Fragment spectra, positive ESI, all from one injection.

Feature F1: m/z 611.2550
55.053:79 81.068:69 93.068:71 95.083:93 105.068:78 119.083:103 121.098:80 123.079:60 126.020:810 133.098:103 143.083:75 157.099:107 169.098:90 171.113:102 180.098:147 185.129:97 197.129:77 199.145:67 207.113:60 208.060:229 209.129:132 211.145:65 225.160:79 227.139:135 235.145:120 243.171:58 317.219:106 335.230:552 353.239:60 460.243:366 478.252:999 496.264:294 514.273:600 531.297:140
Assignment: Mass differences fit SO3 to 531.297. By mass alone: 171.113 C8H15N2O2+. No confident formula. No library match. tR 341 s.

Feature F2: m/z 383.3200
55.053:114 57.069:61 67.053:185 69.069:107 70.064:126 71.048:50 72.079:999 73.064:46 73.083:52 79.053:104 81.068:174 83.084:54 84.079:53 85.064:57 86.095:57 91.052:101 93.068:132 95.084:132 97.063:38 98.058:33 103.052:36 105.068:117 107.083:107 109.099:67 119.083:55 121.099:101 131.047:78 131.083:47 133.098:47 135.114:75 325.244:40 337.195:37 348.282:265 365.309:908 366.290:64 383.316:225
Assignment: Mass differences fit H2O to 365.309, H2O + NH3 to 348.282. By mass alone: 57.069 C4H9+. No confident formula. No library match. tR 340 s.

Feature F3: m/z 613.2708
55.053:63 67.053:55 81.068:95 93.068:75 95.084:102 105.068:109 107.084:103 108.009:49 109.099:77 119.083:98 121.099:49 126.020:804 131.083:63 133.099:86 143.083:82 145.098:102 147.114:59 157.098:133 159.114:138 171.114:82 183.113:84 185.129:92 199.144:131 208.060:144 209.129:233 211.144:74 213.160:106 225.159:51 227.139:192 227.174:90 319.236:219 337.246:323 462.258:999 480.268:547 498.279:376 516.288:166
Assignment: Best ion formula, uncertain: C26H47N2O10S2+. The selected precursor is its M+2 isotope peak. tR 342 s.

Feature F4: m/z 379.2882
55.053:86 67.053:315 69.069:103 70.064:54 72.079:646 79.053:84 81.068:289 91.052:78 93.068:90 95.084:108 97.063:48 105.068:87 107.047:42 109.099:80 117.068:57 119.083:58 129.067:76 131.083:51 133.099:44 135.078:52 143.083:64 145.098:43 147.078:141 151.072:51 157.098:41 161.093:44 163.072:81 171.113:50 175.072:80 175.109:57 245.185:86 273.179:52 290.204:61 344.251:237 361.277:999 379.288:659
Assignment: Mass differences fit H2O to 361.277, H2O + NH3 to 344.251. By mass alone: 55.053 C4H7+. No confident formula. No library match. tR 336 s.

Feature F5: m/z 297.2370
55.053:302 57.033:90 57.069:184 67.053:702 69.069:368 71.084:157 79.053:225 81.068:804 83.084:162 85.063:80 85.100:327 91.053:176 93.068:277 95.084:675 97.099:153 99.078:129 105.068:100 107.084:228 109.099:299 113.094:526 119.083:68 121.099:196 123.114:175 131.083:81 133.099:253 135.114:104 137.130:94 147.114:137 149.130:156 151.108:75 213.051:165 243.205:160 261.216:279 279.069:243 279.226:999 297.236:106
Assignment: Mass differences fit H2O to 279.226, 2 H2O to 261.216, 3 H2O to 243.205. By mass alone: 57.069 C4H9+. No confident formula. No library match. tR 341 s.

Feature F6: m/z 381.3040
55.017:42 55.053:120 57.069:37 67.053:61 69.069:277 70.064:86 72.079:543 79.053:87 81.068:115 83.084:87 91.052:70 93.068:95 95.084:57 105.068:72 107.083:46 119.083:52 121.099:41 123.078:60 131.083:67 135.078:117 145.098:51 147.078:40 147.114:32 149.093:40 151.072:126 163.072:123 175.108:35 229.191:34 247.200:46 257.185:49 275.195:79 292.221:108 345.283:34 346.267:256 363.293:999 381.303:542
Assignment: Mass differences fit H2O to 363.293, H2O + NH3 to 346.267. By mass alone: 55.053 C4H7+. No confident formula. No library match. tR 344 s.

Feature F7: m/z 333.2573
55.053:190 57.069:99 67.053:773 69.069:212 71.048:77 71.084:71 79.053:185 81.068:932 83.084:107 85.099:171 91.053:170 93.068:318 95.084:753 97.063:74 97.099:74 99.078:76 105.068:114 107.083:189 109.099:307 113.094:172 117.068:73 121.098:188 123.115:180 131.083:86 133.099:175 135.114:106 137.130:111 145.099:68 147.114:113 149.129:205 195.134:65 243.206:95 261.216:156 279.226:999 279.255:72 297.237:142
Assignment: Mass differences fit 3 H2O to 279.226. By mass alone: 57.069 C4H9+. No confident formula. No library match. tR 341 s.

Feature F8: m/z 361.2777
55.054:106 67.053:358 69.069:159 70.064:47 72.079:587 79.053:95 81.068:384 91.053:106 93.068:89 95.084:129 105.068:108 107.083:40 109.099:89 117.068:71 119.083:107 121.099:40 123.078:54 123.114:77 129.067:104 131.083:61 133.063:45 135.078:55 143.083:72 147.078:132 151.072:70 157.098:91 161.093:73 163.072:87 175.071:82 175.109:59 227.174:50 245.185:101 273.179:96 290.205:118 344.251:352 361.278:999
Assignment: Mass differences fit NH3 to 344.251. By mass alone: 55.054 C4H7+. No confident formula. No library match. tR 338 s.

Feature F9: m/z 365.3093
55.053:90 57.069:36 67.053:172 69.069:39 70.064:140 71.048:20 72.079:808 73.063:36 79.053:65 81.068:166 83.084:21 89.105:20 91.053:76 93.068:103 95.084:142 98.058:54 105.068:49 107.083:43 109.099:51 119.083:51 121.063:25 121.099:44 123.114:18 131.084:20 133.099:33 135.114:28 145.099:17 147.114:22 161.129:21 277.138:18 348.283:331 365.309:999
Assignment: Mass differences fit NH3 to 348.283. By mass alone: 55.053 C4H7+. No confident formula. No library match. tR 333 s.

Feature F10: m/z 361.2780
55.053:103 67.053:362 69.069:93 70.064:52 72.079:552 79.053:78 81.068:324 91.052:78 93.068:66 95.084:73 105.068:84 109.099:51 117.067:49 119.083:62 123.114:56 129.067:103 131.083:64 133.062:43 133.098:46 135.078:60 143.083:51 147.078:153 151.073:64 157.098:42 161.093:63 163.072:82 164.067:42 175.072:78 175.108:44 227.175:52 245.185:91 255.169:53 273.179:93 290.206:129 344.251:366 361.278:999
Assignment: Mass differences fit NH3 to 344.251. By mass alone: 55.053 C4H7+. No confident formula. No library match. tR 335 s.

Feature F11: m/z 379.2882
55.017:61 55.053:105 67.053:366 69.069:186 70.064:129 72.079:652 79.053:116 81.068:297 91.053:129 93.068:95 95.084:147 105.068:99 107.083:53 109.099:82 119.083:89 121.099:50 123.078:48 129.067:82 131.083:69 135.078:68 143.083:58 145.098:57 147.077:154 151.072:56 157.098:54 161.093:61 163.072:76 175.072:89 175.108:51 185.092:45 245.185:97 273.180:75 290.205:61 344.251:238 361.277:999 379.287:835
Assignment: Mass differences fit H2O to 361.277, H2O + NH3 to 344.251. By mass alone: 55.053 C4H7+. No confident formula. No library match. tR 340 s.

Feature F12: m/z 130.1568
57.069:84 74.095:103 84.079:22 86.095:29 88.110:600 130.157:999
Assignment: Mass differences fit C3H6 to 88.110, C4H8 to 74.095. No confident formula. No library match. tR 333 s.

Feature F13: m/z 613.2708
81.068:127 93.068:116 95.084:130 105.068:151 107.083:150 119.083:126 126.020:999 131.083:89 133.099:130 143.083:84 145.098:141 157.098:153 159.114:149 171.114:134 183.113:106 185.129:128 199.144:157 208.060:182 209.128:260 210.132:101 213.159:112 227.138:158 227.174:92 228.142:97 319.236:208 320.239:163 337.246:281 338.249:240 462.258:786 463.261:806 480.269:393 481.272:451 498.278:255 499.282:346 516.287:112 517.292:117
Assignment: Best ion formula, uncertain: C26H47N2O10S2+. The selected precursor is its M+2 isotope peak. tR 335 s.

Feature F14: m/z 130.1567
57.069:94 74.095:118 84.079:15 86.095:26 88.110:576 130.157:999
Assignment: Mass differences fit C3H6 to 88.110, C4H8 to 74.095. No confident formula. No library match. tR 337 s.

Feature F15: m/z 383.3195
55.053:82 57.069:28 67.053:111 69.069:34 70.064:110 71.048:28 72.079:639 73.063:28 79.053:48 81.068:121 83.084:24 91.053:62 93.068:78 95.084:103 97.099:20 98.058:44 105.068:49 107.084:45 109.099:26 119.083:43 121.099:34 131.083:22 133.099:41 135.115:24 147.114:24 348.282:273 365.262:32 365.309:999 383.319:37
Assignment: Mass differences fit H2O to 365.309, H2O + NH3 to 348.282. By mass alone: 55.053 C4H7+. No confident formula. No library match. tR 336 s.

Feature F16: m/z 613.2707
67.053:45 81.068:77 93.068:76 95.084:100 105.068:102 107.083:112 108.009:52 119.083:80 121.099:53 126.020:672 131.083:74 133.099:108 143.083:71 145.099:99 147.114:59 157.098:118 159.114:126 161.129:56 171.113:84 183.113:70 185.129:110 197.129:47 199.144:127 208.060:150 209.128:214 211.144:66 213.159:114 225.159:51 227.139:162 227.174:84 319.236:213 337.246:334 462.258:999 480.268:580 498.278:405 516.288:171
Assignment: Best ion formula, uncertain: C26H47N2O10S2+. The selected precursor is its M+2 isotope peak. tR 339 s.

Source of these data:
Organism or sample type: Mus musculus
Acquired on: Q Exactive
Material: feces
Strain: C57BL/6J
Method: Q Exactive
Data set: Hyperglycemic Gut Antibiotic Resilience
Tags: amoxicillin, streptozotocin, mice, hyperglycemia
